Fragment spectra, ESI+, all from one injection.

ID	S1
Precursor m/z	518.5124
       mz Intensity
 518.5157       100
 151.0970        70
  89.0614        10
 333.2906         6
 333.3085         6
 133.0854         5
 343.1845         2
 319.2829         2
Ion C31H68NO4+, likely [M+NH4]+ of C31H64O4; structure open. Estimated probability 0.72. It comes off at 452 s.
Annotated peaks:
m/z 151.0970 C6H15O4+
m/z 518.5157 C31H68NO4+ (precursor)
Structure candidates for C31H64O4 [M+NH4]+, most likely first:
39% 2-[2-(2-pentacosoxyethoxy)ethoxy]ethanol, CCCCCCCCCCCCCCCCCCCCCCCCCOCCOCCOCCO
19% 1-[2-[2-(2-dodecoxyethoxy)ethoxy]ethoxy]tridecane, CCCCCCCCCCCCCOCCOCCOCCOCCCCCCCCCCCC
42% other

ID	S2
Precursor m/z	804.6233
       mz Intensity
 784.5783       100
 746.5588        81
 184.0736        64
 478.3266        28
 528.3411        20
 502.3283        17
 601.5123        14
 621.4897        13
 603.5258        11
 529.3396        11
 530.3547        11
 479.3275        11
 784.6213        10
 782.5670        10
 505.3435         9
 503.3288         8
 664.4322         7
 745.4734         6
Ion formula probably C43H87N3O8P+. This ion alone may not settle the call. Estimated probability 0.58. It comes off at 385 s.
Annotated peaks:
m/z 184.0736 C5H15NO4P+
m/z 505.3435 C25H50N2O6P+
m/z 528.3411 C23H51N3O8P+
m/z 530.3547 C23H53N3O8P+
m/z 603.5258 C34H72N2O4P+
m/z 621.4897 C34H70O7P+ (C9H17N3O lost)

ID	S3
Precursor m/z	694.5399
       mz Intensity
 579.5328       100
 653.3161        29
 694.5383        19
Reads as inorganic or metal-containing ion. Estimated probability 0.80. It comes off at 509 s.

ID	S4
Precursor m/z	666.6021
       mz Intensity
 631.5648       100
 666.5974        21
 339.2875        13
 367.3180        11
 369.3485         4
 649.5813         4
Ion C41H80NO5+, likely [M+NH4]+ of C41H76O5; structure open. This scan alone may not settle the call. Estimated probability 0.87. It comes off at 517 s.
Annotated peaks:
m/z 631.5648 C41H75O4+ (H2O + NH3 lost)
m/z 649.5813 C41H77O5+ (NH3 lost)
m/z 666.5974 C41H80NO5+ (precursor)

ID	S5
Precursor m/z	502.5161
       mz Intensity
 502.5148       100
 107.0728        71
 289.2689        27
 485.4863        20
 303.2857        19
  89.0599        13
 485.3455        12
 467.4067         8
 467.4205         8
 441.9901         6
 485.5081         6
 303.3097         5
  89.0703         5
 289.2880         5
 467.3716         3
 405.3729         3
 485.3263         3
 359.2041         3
By mass alone: 89.0703 C3H9N2O+, 89.0599 C4H9O2+. Commonly read as 89.0599 (polyethylene glycol unit), though other structures fit. It comes off at 506 s.

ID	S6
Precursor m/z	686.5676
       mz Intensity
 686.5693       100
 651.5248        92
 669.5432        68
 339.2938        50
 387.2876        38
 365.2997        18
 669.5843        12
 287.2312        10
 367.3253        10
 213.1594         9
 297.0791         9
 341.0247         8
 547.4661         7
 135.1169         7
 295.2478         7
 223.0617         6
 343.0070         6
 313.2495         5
Composition C43H76NO5+; not identified further. It comes off at 471 s.

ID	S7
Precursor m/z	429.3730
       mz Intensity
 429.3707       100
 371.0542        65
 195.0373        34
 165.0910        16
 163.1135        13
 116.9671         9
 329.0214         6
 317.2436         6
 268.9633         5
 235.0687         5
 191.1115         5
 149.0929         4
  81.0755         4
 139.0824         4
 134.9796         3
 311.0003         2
Ion formula probably C29H49O2+. This scan alone may not settle the call. It comes off at 483 s.

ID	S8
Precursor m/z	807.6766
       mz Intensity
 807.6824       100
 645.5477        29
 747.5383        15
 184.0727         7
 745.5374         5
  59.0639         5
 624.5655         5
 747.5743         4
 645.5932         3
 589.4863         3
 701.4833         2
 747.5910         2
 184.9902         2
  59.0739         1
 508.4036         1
Ion formula probably C48H91N2O7+. This ion alone may not settle the call. Estimated probability 0.75. It comes off at 515 s.
Annotated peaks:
m/z 184.0727 C9H12O4+•
m/z 589.4863 C37H65O5+
m/z 645.5477 C41H73O5+ (C7H18N2O2 lost)
m/z 645.5932 C41H77N2O3+ (C7H14O4 lost)
m/z 807.6824 C48H91N2O7+ (precursor)

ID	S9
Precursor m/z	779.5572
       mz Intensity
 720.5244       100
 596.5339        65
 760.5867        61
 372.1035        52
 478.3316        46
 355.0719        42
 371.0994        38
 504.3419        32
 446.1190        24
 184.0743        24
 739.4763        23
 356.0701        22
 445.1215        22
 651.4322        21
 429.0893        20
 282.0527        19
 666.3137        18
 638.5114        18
Ion formula probably C43H81NaO8P+. This ion alone may not settle the call. It comes off at 403 s.

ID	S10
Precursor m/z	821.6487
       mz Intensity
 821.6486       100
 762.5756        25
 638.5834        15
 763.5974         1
Likely the lipid SM 41:2;O2 (C46H91N2O6P, [M+Na]+). Estimated probability 0.87. It comes off at 451 s.
Annotated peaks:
m/z 762.5756 C43H82NNaO6P+ (C3H9N lost)
m/z 821.6486 C46H91N2NaO6P+ (precursor)

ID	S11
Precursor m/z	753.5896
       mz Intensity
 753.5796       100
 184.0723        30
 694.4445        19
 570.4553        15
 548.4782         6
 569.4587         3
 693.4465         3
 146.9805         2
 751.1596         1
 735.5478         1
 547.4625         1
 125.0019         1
Ion formula probably C43H82N2O6P+. It comes off at 338 s.

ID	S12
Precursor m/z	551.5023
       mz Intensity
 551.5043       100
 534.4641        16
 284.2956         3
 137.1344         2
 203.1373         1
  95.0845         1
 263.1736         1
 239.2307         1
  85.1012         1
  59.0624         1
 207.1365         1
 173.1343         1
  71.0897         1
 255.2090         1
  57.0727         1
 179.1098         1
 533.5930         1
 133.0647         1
Ion formula probably C35H67O4+. The call may need more than this one scan. It comes off at 483 s.

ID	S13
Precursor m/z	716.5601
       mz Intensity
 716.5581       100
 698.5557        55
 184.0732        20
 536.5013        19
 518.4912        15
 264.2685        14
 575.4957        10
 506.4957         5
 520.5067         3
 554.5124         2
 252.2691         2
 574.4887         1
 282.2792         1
Precursor loses H2O to 698.5557, C6H12O6 to 536.5013. Candidate ion formulas, none certain: C47H74NO4+ (91% of fragment height). It comes off at 361 s.

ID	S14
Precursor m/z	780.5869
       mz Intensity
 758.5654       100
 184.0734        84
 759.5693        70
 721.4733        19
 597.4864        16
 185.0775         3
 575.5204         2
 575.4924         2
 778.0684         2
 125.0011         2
Ion formula probably C43H84NNaO7P+. The call may need more than this one scan. It comes off at 384 s.

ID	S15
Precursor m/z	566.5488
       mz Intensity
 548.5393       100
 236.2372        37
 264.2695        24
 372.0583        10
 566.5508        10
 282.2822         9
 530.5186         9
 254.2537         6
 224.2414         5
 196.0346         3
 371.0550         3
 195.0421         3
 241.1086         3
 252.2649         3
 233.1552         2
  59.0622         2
Ion formula probably C36H72NO3+. This ion alone may not settle the call. Estimated probability 0.59. It comes off at 453 s.
Annotated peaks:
m/z 236.2372 C16H30N+
m/z 264.2695 C18H34N+
m/z 548.5393 C36H70NO2+ (H2O lost)
m/z 566.5508 C36H72NO3+ (precursor)

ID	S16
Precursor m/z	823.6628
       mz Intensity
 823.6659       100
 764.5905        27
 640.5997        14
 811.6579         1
Ion C46H93N2NaO6P+, likely [M+Na]+ of C46H93N2O6P; structure open. Estimated probability 0.96. It comes off at 473 s.
Annotated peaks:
m/z 764.5905 C43H84NNaO6P+ (C3H9N lost)
m/z 823.6659 C46H93N2NaO6P+ (precursor)

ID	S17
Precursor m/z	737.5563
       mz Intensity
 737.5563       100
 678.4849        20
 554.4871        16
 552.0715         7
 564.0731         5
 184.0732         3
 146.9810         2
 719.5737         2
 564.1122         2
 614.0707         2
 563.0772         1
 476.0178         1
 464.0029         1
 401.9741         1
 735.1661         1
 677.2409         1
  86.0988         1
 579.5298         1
Ion C40H79N2NaO6P+, likely [M+Na]+ of C40H79N2O6P; structure open. This scan alone may not settle the call. Estimated probability 0.92. It comes off at 343 s.
Annotated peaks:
m/z 678.4849 C37H70NNaO6P+ (C3H9N lost)
m/z 737.5563 C40H79N2NaO6P+ (precursor)

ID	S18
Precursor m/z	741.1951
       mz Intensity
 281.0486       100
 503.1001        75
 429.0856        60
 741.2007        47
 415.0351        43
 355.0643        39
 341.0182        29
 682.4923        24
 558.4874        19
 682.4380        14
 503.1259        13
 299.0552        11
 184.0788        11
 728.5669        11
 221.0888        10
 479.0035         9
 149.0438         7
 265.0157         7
Reads as siloxane background ion. This scan alone may not settle the call. Estimated probability 0.93. It comes off at 338 s.

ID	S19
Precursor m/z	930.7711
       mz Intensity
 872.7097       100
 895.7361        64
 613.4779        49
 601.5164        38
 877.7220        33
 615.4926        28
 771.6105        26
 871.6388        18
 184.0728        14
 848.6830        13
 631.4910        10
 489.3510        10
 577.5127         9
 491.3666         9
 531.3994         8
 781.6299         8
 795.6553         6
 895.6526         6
Ion C57H104NO8+, likely [M+NH4]+ of C57H100O8; structure open. Likely class: Glycerolipids. Estimated probability 0.88. It comes off at 520 s.
Annotated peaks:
m/z 184.0728 C9H12O4+•
m/z 489.3510 C37H45+
m/z 491.3666 C37H47+
m/z 601.5164 C39H69O4+
m/z 631.4910 C39H67O6+
m/z 771.6105 C48H83O7+ (C9H21NO lost)
m/z 872.7097 C54H96O8+•
m/z 895.7361 C57H99O7+ (H2O + NH3 lost)

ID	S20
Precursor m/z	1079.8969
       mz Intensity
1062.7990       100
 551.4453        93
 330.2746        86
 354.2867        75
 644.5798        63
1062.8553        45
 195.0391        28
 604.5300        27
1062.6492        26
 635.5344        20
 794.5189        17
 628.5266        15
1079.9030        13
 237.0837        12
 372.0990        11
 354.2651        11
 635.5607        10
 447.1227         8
Composition C70H120NaO6+; not identified further. This ion alone may not settle the call. It comes off at 510 s.

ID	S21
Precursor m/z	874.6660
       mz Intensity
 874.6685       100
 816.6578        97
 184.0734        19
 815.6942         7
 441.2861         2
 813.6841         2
Ion formula probably C52H93NO7P+. This scan alone may not settle the call. It comes off at 461 s.

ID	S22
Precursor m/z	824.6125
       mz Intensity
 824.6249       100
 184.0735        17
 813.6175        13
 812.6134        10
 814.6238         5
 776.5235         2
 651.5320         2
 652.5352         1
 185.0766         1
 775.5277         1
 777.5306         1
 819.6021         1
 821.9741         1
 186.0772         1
Ion formula probably C47H87NO8P+. Estimated probability 0.87. It comes off at 423 s.
Annotated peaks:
m/z 184.0735 C5H15NO4P+
m/z 651.5320 C36H76O7P+ (C11H11NO lost)
m/z 824.6249 C47H87NO8P+ (precursor)

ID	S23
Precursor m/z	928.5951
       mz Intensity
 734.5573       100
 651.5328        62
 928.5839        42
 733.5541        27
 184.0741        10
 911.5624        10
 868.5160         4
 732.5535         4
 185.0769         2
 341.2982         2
Ion formula probably C49H87NO13P+. Estimated probability 0.74. It comes off at 360 s.
Annotated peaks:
m/z 184.0741 C5H15NO4P+
m/z 733.5541 C44H78O6P+ (C5H9NO7 lost)
m/z 734.5573 C43H76NO8+ (C6H11O5P lost)
m/z 911.5624 C49H84O13P+ (NH3 lost)
m/z 928.5839 C49H87NO13P+ (precursor)

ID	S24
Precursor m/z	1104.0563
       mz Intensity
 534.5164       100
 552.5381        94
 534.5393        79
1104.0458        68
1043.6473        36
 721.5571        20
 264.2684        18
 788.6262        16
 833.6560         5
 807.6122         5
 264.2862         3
Ion formula probably C70H139N2O6+. This scan alone may not settle the call. Some main peaks are unassigned, so the spectrum may be mixed. It comes off at 436 s.

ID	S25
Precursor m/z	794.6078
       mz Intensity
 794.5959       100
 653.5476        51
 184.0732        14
Ion C46H85NO7P+, likely [M+H]+ of C46H84NO7P; structure open. Estimated probability 0.84. It comes off at 420 s.
Annotated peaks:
m/z 184.0732 C5H15NO4P+

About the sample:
Run type: pooled QC
Method: positive ion mode
Project: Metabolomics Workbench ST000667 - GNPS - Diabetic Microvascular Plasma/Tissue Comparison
